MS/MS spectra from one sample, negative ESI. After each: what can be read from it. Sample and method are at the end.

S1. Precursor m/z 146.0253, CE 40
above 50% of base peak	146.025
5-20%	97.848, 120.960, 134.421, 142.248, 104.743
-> Tentative composition C8H4NO2-. A better scan would help confirm this. RT 846 s.

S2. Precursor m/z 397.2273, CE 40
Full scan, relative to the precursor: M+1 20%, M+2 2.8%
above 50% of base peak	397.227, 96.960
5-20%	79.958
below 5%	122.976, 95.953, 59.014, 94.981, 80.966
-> Tentatively 2-[2-(2-dodecoxyethoxy)ethoxy]ethyl hydrogen sulfate, CCCCCCCCCCCCOCCOCCOCCOS(=O)(=O)O or a related isomer (C18H38O7S, [M-H]-). (p = 0.59). RT 843 s.
Annotated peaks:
- m/z 96.960 HO4S-
- m/z 122.976 C2H3O4S-
- m/z 397.227 precursor
Candidates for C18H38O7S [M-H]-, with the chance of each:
- 2-[2-(2-dodecoxyethoxy)ethoxy]ethyl hydrogen sulfate, CCCCCCCCCCCCOCCOCCOCCOS(=O)(=O)O 0.59
- other 0.41

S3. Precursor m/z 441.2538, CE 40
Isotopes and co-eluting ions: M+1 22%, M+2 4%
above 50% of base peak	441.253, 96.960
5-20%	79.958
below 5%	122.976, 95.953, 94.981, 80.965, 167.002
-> Tentatively CCCCCCCCCCCCOCCOCCOCCOCCOS(=O)(=O)O or a related isomer (C20H42O8S, [M-H]-). (p = 0.59). RT 847 s.
Annotated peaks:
- m/z 96.960 HO4S-
- m/z 122.976 C2H3O4S-
- m/z 441.253 precursor
Candidates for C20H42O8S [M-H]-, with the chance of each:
- CCCCCCCCCCCCOCCOCCOCCOCCOS(=O)(=O)O 0.59
- other 0.41

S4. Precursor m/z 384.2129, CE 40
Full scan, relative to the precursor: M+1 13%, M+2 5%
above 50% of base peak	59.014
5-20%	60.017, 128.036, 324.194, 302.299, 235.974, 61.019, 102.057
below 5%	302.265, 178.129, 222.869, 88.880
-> No annotation. RT 846 s.

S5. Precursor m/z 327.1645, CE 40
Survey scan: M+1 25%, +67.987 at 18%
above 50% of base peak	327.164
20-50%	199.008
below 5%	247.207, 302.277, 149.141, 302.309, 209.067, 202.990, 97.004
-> Candidate ion formulas, none certain: C17H27O4S- (score 0.53, explains 47%). Top candidate: [M-H]- of C17H28O4S. Under C17H27O4S-: fragments: 247.207 C17H27O-, 199.008 C8H7O4S-. RT 838 s.

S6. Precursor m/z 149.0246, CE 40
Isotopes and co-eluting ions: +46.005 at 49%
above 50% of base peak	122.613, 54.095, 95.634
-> Tentative composition C8H5O3-. A better scan would help confirm this. Much of the strong signal is not assigned to this ion. RT 847 s.

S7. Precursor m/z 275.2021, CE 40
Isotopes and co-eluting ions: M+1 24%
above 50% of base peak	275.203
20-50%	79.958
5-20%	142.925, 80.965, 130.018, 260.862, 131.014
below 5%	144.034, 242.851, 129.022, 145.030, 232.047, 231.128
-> Tentative composition C18H27O2-. This ion alone may not settle the call. RT 843 s.

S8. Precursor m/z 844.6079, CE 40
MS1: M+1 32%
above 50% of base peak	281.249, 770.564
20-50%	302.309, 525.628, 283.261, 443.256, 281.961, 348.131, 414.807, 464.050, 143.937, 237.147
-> Tentative composition C46H87NO10P-. RT 841 s.

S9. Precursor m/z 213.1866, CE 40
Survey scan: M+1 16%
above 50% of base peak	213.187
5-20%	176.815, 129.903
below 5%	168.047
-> Ion formula C13H25O2-; adduct and structure open. RT 844 s.

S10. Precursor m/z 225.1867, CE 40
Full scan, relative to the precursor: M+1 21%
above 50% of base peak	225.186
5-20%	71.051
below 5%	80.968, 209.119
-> Ion formula C14H25O2-; adduct and structure open. RT 840 s.

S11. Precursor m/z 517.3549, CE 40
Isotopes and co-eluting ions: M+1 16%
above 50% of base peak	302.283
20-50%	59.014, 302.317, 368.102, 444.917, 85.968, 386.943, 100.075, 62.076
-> Tentative composition C31H49O6-. A better scan would help confirm this. RT 839 s.

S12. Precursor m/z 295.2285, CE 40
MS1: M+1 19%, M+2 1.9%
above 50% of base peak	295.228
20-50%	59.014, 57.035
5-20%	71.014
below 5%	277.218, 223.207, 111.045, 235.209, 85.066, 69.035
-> Tentatively the lipid FA 18:2;O (C18H32O3, [M-H]-). (p = 0.63). RT 843 s.
Annotated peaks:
- m/z 57.035 C3H5O-
- m/z 59.014 C2H3O2-
- m/z 71.014 C3H3O2-
- m/z 277.218 C18H29O2-
- m/z 295.228 precursor

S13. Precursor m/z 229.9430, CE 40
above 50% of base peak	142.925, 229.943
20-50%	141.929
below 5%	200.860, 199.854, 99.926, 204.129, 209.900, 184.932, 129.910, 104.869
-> Reads as inorganic or metal-containing ion. (p = 0.80). RT 841 s.

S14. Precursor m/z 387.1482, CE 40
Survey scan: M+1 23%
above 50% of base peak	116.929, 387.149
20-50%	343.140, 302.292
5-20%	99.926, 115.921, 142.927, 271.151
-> Probably not a sample metabolite as such: iron adduct ion, FeC17H31O6-. (p = 0.52). RT 837 s.

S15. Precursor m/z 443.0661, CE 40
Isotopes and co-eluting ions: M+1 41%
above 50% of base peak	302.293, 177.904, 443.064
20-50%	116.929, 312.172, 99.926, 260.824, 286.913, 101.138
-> Reads as inorganic or metal-containing ion. (p = 0.65). RT 836 s.

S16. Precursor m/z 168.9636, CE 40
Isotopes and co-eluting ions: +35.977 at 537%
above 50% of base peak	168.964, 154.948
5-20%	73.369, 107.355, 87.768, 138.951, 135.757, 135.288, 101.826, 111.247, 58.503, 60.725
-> Reads as inorganic or metal-containing ion. A better scan would help confirm this. (p = 0.78). RT 842 s.

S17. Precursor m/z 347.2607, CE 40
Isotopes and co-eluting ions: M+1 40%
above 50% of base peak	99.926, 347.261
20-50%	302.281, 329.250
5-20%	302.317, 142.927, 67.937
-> Ion formula C22H35O3-; adduct and structure open. A better scan would help confirm this. Much of the strong signal is not assigned to this ion. RT 837 s.

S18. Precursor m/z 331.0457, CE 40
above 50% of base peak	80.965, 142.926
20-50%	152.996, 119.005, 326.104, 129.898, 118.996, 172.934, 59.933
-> Reads as inorganic or metal-containing ion. (p = 0.65). RT 843 s.

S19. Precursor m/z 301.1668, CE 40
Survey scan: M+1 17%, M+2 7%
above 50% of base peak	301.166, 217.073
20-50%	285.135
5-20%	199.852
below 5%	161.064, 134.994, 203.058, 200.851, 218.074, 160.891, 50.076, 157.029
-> Candidate ion formulas, none certain: C15H25O6- (score 0.80, explains 55%). Top candidate: [M-H]- of C15H26O6. Under C15H25O6-: assigned ions: 285.135 C14H21O6-, 217.073 C9H13O6-, 134.994 C3H3O6-. RT 844 s.

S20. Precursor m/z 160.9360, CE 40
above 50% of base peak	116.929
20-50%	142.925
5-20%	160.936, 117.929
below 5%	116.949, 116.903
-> Reads as inorganic or metal-containing ion. (p = 0.80). RT 843 s.

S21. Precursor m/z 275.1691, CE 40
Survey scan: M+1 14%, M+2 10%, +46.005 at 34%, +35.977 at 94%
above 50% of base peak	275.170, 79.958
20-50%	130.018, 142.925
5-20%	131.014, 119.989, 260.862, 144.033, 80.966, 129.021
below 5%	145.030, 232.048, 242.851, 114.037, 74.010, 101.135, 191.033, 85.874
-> Tentatively tetradec-1-ene-1-sulfonic acid, CCCCCCCCCCCCC=CS(=O)(=O)O or a related isomer (C14H28O3S, [M-H]-). Likely class: Organic sulfonic acids and derivatives. (p = 0.63). RT 837 s.
Annotated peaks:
- m/z 80.966 HO3S-
- m/z 275.170 precursor
Candidates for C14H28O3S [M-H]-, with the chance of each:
- tetradec-1-ene-1-sulfonic acid, CCCCCCCCCCCCC=CS(=O)(=O)O 0.63
- other 0.37

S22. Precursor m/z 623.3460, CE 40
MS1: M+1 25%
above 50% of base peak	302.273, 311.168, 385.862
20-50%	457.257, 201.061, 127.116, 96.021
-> Ion formula C34H55O6S2-; adduct and structure open. This ion alone may not settle the call. RT 838 s.

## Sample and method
Species: Mus musculus
Mass spectrometer: Thermo Q Exactive HF hybrid Orbitrap
Run details: genotype: wild type; strain: C57 (wild-type control for Shank3b); material: anterior cingulate cortex; treatment: WT; chromatography: Reversed phase; Thermo Hypersil GOLD aQ (100 x 2.1mm,1.9um); sample source: Anterior Cingulate Cortex
Study: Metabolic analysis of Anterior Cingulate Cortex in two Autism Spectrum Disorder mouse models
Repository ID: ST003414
